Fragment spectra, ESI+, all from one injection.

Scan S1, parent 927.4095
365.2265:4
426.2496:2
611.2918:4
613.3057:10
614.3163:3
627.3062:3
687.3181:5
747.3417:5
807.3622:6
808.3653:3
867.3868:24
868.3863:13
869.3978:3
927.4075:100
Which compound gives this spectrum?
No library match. Formula: undetermined. Losses from the precursor: C2H4O2 to 867.3868, C6H12O6 to 747.3417. RT 357 s.

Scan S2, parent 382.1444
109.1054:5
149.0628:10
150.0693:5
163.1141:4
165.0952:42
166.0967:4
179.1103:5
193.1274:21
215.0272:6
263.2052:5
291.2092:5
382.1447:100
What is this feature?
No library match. Tentative formulas, best first: C17H24N3O5S+ (79% of fragment height). RT 363 s.

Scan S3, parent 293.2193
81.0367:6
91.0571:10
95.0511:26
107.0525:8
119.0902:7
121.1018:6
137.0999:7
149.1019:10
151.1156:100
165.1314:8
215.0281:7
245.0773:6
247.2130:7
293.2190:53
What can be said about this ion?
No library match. Formula: undetermined. RT 374 s.

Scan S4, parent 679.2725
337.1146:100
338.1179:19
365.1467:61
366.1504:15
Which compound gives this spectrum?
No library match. Tentative formulas, best first: C37H43O12+ (97% of fragment height). RT 394 s.

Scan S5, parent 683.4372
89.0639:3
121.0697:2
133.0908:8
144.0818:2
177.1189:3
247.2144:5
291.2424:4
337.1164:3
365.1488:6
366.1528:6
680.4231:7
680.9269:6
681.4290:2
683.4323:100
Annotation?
Best ion formula, uncertain: C35H64NaO11+. This scan alone may not settle the call. RT 416 s.

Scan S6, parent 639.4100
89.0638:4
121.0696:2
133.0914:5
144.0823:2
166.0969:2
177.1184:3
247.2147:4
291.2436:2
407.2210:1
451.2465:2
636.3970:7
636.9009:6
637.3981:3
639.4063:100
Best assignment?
Best ion formula, uncertain: C33H60NaO10+. This scan alone may not settle the call. RT 418 s.

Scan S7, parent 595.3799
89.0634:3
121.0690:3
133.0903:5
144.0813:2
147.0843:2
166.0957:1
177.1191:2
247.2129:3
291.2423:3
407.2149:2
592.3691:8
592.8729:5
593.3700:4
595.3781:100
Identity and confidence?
Best ion formula, uncertain: C31H56NaO9+. This scan alone may not settle the call. RT 421 s.

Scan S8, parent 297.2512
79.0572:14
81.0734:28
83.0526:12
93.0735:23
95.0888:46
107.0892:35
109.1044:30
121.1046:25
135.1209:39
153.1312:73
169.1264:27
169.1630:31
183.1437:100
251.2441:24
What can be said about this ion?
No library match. Formula: undetermined. Losses from the precursor: CH2O2 to 251.2441. RT 425 s.

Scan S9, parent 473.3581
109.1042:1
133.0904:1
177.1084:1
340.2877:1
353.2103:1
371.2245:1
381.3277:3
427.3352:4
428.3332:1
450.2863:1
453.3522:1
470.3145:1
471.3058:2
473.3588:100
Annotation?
Best ion formula, uncertain: C30H49O4+. This scan alone may not settle the call. RT 427 s.

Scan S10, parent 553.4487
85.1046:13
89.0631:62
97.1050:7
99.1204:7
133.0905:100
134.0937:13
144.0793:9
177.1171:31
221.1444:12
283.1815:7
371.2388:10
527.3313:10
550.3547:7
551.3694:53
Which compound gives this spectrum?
Best ion formula, uncertain: C28H61N2O8+. Another ion of the same compound would help confirm this. RT 438 s.

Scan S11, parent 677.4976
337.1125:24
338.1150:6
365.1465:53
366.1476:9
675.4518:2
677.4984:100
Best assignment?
Best ion formula, uncertain: C40H69O8+. Another ion of the same compound would help confirm this. RT 462 s.

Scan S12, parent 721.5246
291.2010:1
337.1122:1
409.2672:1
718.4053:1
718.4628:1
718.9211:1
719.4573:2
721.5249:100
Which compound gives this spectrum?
Best ion formula, uncertain: C40H74NaO9+. Another ion of the same compound would help confirm this. RT 465 s.

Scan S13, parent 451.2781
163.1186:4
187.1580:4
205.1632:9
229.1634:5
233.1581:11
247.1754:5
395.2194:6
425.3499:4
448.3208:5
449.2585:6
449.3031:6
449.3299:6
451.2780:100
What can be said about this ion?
Best ion formula, uncertain: C27H40NaO4+. Another ion of the same compound would help confirm this. RT 471 s.

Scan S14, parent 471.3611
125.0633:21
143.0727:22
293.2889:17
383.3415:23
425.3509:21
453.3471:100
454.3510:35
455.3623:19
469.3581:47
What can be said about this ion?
Best ion formula, uncertain: C29H47N2O3+. This scan alone may not settle the call. RT 472 s.
Peaks: 383.3415 = C26H43N2+; 425.3509 = C28H45N2O+; 453.3471 = C29H45N2O2+

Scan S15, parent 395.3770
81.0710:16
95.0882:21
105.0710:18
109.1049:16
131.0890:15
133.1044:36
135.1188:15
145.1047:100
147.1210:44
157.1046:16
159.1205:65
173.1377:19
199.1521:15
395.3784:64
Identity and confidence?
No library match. Formula: undetermined. Small ions: 135.1188 C10H15+, 81.0710 C6H9+. RT 472 s.

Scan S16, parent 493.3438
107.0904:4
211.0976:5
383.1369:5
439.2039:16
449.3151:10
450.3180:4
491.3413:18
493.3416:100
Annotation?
Best ion formula, uncertain: C29H46N2NaO3+. Another ion of the same compound would help confirm this. RT 481 s.

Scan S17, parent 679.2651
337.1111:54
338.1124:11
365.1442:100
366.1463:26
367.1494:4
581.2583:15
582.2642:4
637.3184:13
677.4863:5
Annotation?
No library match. Tentative formulas, best first: C33H43O15+ (73% of fragment height). RT 495 s.

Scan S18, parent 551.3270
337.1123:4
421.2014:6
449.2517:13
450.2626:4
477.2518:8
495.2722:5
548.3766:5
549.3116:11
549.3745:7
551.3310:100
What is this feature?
Best ion formula, uncertain: C33H44FN2O4+. This scan alone may not settle the call. RT 504 s.
Peaks: 449.2517 = C29H34FO3+; 477.2518 = C29H34FN2O3+; 551.3310 = precursor
Ranked candidates for C33H43FN2O4 [M+H]+: Cc1nc2c(cc(C3CCC(C)(C)CC3)n2C)c(-c2cc(F)c3c(c2C)CCCO3)c1C(OC(C)(C)C)C(=O)O, p=27%; none of these, p=73%

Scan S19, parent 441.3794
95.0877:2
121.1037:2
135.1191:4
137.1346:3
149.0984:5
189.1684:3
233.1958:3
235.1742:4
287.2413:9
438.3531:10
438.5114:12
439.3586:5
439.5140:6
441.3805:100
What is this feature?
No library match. Formula: undetermined. Small ions: 137.1346 C10H17+. RT 533 s.

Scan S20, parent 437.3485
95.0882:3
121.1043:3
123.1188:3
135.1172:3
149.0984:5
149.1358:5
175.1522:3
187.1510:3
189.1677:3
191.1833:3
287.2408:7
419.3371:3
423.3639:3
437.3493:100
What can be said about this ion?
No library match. Formula: undetermined. Losses from the precursor: H2O to 419.3371. Small ions: 123.1188 C9H15+. RT 533 s.

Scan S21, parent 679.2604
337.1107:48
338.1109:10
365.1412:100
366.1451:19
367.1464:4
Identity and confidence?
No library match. Tentative formulas, best first: C33H43O15+ (85% of fragment height). RT 539 s.

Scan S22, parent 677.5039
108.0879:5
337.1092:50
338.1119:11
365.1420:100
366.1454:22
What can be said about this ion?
Best ion formula, uncertain: C37H70N2NaO7+. This scan alone may not settle the call. RT 541 s.

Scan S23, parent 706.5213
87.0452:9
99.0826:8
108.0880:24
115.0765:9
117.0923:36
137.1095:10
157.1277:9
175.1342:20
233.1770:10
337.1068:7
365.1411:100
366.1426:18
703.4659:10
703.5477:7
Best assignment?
Best ion formula, uncertain: C41H73NO6P+. Another ion of the same compound would help confirm this. RT 550 s.

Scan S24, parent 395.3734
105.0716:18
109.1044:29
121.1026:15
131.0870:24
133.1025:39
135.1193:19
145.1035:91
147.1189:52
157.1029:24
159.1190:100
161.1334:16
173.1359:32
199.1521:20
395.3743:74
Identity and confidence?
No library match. Formula: undetermined. Small ions: 121.1026 C9H13+. RT 553 s.

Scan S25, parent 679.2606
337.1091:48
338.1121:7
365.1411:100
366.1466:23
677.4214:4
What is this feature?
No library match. Tentative formulas, best first: C33H43O15+ (88% of fragment height). RT 559 s.

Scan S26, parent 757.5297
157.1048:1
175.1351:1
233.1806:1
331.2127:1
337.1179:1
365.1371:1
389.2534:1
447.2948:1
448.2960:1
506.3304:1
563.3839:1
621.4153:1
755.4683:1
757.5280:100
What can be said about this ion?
Best ion formula, uncertain: C42H75N2NaO6P+. Another ion of the same compound would help confirm this. RT 563 s.

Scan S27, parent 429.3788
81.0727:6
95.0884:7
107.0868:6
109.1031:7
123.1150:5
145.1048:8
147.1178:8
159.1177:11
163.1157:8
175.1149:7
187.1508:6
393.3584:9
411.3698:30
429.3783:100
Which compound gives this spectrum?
Composition C29H49O2+; not identified further. This scan alone may not settle the call. RT 564 s.

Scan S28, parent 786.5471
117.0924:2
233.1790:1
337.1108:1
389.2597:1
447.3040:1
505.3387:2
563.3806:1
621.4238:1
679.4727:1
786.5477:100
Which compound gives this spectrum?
Best ion formula, uncertain: C44H78NNaO7P+. Another ion of the same compound would help confirm this. RT 574 s.
Peaks: 117.0924 = C6H13O2+; 786.5477 = precursor

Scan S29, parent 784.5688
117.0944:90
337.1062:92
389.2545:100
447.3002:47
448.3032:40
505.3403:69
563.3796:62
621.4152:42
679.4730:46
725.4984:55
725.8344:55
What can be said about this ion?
Best ion formula, uncertain: C44H83NO6PS+. This scan alone may not settle the call. RT 580 s.

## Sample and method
Organism or sample type: Homo sapiens
Mass spectrometer: maXis
Study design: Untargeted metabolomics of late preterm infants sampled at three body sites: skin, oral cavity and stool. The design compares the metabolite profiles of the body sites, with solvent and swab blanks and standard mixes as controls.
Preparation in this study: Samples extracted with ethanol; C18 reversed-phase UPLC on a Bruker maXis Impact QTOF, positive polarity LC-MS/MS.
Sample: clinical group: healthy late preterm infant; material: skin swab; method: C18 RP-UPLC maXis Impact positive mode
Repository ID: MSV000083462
